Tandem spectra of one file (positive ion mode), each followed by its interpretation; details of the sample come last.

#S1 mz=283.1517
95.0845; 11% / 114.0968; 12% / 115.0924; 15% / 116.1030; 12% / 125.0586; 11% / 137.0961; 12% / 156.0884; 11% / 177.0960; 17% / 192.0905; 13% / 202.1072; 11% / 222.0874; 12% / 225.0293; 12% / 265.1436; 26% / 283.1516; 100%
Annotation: Tentative composition C15H23O5+. A better scan would help confirm this. Elutes at 147 s.

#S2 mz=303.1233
83.0184; 4% / 113.0557; 4% / 122.0326; 5% / 137.0604; 100% C8H9O2+ / 138.0630; 12% / 145.0353; 4% / 149.0682; 4% / 156.0659; 6% / 173.0590; 4% C11H9O2+ / 181.0604; 6% / 215.0099; 5% / 269.1025; 4% / 273.1088; 7% / 285.1176; 4%
Annotation: Tentative composition C17H19O5+. Confidence 0.57. Elutes at 127 s.
Candidates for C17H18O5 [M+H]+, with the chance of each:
COc1ccc(CCC(=O)c2c(O)cc(C)cc2O)cc1O 7%
1,3-bis(4-hydroxy-3-methoxyphenyl)propan-2-one, COc1cc(CC(=O)Cc2ccc(O)c(OC)c2)ccc1O 5%
none of these 88%

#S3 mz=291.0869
111.0436; 10% C6H7O2+ / 114.0924; 10% / 123.0456; 50% C7H7O2+ / 139.0392; 100% C7H7O3+ / 139.1085; 13% / 140.0437; 41% / 147.0430; 18% C9H7O2+ / 151.0417; 13% / 163.0489; 13% / 165.0557; 44% C9H9O3+ / 213.0521; 12% / 249.0770; 21% C13H13O5+ / 250.0441; 10% / 291.0869; 81% C15H15O6+ precursor
Annotation: [M+H]+ of C15H14O6; a weak lead is epicatechin, Oc1cc(O)c2c(c1)OC(c1ccc(O)c(O)c1)C(O)C2 or something close to it. Likely class: Flavonoids. Confidence 0.52. Elutes at 119 s.
Candidates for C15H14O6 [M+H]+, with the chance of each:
epicatechin, Oc1cc(O)c2c(c1)OC(c1ccc(O)c(O)c1)C(O)C2 16%
2-(2,3-dihydroxyphenyl)-3,4-dihydro-2H-chromene-3,5,7-triol, Oc1cc(O)c2c(c1)OC(c1cccc(O)c1O)C(O)C2 9%
none of these 75%

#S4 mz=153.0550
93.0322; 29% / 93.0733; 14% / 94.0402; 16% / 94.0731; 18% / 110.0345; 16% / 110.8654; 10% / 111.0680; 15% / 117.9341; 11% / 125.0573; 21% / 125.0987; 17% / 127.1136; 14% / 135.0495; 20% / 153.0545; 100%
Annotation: Tentative composition C8H9O3+. Elutes at 147 s.

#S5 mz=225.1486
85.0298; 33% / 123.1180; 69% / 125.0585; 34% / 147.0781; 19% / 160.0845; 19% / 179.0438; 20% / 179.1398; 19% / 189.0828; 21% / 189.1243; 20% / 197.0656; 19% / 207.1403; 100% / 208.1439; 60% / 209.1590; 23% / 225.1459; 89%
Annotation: Ion formula C13H21O3+; adduct and structure open. Elutes at 141 s.

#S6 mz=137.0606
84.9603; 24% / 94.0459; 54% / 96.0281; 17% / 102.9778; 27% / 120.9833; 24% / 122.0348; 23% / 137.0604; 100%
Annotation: Tentative composition C8H9O2+. A better scan would help confirm this. Elutes at 127 s.

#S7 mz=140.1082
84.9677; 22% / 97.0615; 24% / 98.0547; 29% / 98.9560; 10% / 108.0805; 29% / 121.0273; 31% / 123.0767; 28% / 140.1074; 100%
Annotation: Ion formula C8H14NO+; adduct and structure open. A better scan would help confirm this. Elutes at 111 s.

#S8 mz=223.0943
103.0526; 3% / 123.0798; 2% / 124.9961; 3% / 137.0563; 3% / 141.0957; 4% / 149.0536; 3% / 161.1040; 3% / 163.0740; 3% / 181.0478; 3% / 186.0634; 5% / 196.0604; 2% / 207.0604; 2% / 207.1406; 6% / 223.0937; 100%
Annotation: Tentative composition C10H16NaO4+. A better scan would help confirm this. Elutes at 115 s.

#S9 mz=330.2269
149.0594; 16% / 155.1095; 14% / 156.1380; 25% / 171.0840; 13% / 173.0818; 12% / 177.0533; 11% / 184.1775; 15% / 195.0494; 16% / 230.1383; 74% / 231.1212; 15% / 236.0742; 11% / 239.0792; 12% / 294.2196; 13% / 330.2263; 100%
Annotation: Tentative composition C17H32NO5+. A better scan would help confirm this. Elutes at 144 s.

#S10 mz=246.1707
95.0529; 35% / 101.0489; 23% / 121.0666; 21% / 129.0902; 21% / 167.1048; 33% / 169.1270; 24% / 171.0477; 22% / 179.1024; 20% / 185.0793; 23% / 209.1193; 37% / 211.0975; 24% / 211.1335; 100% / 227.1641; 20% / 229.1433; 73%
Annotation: Ion formula C12H24NO4+; adduct and structure open. Elutes at 143 s.

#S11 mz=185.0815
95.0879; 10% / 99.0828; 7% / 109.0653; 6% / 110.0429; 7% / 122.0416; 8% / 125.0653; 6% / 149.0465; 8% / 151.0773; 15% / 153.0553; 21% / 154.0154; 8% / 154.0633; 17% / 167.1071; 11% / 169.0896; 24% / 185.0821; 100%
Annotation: Ion formula C9H13O4+; adduct and structure open. A better scan would help confirm this. Elutes at 136 s.

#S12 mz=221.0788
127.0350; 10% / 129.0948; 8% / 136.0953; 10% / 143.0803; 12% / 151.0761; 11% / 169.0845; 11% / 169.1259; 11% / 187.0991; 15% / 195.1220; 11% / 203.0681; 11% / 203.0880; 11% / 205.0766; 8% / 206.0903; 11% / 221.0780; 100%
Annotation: Tentative composition C10H14NaO4+. This ion alone may not settle the call. Elutes at 134 s.

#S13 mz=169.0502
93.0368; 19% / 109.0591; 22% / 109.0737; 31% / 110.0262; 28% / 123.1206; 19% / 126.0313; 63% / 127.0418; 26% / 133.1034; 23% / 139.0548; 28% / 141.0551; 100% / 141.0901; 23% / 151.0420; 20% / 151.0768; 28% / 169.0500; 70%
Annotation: Tentative composition C8H9O4+. Much of the strong signal is not assigned to this ion. Elutes at 123 s.

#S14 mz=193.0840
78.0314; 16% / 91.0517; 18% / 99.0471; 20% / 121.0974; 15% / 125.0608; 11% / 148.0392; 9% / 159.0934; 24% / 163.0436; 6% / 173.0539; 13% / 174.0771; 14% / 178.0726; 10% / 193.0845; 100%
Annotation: Tentative composition C9H14NaO3+. A better scan would help confirm this. Elutes at 147 s.

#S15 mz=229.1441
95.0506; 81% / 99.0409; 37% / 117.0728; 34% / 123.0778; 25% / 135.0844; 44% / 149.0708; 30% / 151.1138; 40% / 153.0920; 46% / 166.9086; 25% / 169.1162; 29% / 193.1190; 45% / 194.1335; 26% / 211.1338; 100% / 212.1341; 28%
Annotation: Tentative composition C12H21O4+. Much of the strong signal is not assigned to this ion. Elutes at 138 s.

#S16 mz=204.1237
95.0851; 15% C7H11+ / 123.0814; 31% C8H11O+ / 124.0827; 9% / 151.0733; 8% / 159.1033; 9% C8H15O3+ / 162.1040; 14% / 162.9978; 9% / 167.0294; 10% / 169.0845; 17% C9H13O3+ / 170.0932; 10% / 181.9520; 9% / 187.0966; 100% C9H15O4+ / 188.0947; 11% / 204.1244; 20% C9H18NO4+ precursor
Annotation: Likely formula C9H14O4 ([M+NH4]+, ion C9H18NO4+). A better scan would help confirm this. Confidence 0.86. Elutes at 146 s.

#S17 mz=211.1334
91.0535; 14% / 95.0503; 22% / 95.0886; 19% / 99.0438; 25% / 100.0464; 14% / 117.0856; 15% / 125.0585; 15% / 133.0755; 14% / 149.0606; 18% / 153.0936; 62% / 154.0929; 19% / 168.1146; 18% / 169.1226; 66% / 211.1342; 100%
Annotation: Tentative composition C12H19O3+. Elutes at 143 s.

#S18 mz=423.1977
123.0455; 19% C7H7O2+ / 139.0423; 11% / 165.0577; 10% / 204.0853; 7% / 207.0622; 10% C9H12NaO4+ / 207.0978; 8% C10H16NaO3+ / 221.0806; 8% / 223.0952; 100% / 224.0972; 14% / 225.1087; 69% C10H18NaO4+ / 226.1218; 8% / 237.0577; 8% C6H14NaO8+ / 291.0855; 54% C13H16NaO6+ / 292.0911; 19%
Annotation: Tentative composition C20H32NaO8+. Confidence 0.86. Elutes at 115 s.

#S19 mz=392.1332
99.0451; 17% C5H7O2+ / 123.0468; 35% / 151.0381; 21% C8H7O3+ / 165.0152; 16% / 183.1012; 54% C10H15O3+ / 193.0895; 14% / 199.0915; 15% / 225.0562; 15% C14H9O3+ / 233.0794; 21% C13H13O4+ / 234.0868; 27% / 262.0669; 14% / 303.0865; 100% C16H15O6+ / 304.0865; 36% / 367.1183; 15%
Annotation: Tentative composition C19H22NO8+. Confidence 0.54. Elutes at 112 s.

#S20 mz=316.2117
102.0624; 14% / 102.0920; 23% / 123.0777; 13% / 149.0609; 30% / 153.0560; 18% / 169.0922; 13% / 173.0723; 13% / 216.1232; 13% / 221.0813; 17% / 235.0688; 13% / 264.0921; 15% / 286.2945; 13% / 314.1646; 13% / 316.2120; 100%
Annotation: Tentative composition C16H30NO5+. A better scan would help confirm this. Much of the strong signal is not assigned to this ion. Elutes at 130 s.

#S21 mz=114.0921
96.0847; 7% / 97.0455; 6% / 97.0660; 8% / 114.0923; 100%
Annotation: Tentative composition C6H12NO+. Elutes at 115 s.

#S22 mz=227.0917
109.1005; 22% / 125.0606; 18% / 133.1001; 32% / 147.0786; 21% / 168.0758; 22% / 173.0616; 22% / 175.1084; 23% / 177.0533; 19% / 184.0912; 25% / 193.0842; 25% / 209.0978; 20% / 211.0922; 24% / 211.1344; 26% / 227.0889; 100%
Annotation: Tentative composition C11H15O5+. A better scan would help confirm this. Elutes at 145 s.

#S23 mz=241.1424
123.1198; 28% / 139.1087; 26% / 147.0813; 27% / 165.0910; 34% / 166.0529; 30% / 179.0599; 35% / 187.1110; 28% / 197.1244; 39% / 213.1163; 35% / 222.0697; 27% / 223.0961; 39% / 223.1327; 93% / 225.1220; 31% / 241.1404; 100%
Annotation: Tentative composition C13H21O4+. Much of the strong signal is not assigned to this ion. Elutes at 141 s.

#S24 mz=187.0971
81.0648; 4% / 93.0706; 5% C7H9+ / 95.0865; 14% C7H11+ / 104.0720; 4% / 105.0700; 4% C8H9+ / 123.0809; 25% C8H11O+ / 141.0914; 11% C8H13O2+ / 144.0394; 4% / 151.0764; 17% C9H11O2+ / 153.0913; 7% / 159.1027; 10% C8H15O3+ / 169.0862; 33% C9H13O3+ / 171.1008; 13% / 187.0974; 100% C9H15O4+ precursor
Annotation: Likely formula C9H14O4 ([M+H]+, ion C9H15O4+). Confidence 0.80. Elutes at 145 s.

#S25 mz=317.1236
167.0722; 10% C9H11O3+ / 178.0638; 15% / 182.0582; 23% / 185.0811; 16% C9H13O4+ / 194.0568; 44% / 197.0817; 55% C10H13O4+ / 204.0785; 10% / 209.0813; 100% C11H13O4+ / 210.0828; 15% / 227.0915; 47% C11H15O5+ / 235.0922; 12% / 263.0917; 28% C14H15O5+ / 281.1018; 87% C14H17O6+ / 299.1143; 16% C14H19O7+
Annotation: Tentative composition C14H21O8+. A better scan would help confirm this. Confidence 0.71. Elutes at 135 s.

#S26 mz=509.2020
192.0934; 16% / 211.0773; 88% C14H11O2+ / 241.1503; 17% / 251.1263; 100% C14H19O4+ / 279.1192; 19% C22H15+ / 283.1145; 23% C14H19O6+ / 283.1513; 24% / 291.0825; 23% / 295.1329; 19% C19H19O3+ / 311.1305; 21% / 312.1329; 19% / 339.1427; 17% C17H23O7+ / 347.1495; 41% C19H23O6+ / 401.1492; 17% C18H25O10+
Annotation: Tentative composition C25H33O11+. Confidence 0.54. Elutes at 139 s.

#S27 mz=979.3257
167.0736; 7% / 185.0803; 10% / 259.0004; 7% / 259.0709; 6% C16H12NaO2+ / 268.0683; 8% / 301.9526; 7% / 317.1166; 7% / 348.1353; 7% / 402.0910; 8% / 486.1866; 8% / 498.1563; 13% / 501.1571; 100% / 502.1618; 22% / 503.1600; 6%
Annotation: Ion formula C40H60NaO26+; adduct and structure open. A better scan would help confirm this. Confidence 0.95. Elutes at 138 s.

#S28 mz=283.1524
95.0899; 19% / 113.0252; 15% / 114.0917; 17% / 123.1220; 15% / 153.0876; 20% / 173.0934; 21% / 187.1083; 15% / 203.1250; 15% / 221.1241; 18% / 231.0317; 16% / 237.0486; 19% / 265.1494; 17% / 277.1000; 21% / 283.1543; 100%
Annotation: Tentative composition C15H23O5+. A better scan would help confirm this. Much of the strong signal is not assigned to this ion. Elutes at 123 s.

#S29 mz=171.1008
95.0509; 35% C6H7O+ / 107.0860; 43% C8H11+ / 125.0963; 29% C8H13O+ / 127.0102; 21% / 127.0641; 25% / 135.0812; 35% C9H11O+ / 143.0992; 19% / 153.0920; 23% C9H13O2+ / 153.1317; 24% / 156.0659; 14% / 171.1031; 100% C9H15O3+ precursor
Annotation: Likely formula C9H14O3 ([M+H]+, ion C9H15O3+). Confidence 0.74. Elutes at 129 s.

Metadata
Acquired on: maXis
Run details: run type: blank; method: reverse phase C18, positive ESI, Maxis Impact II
Data set: Lululemon clothes study
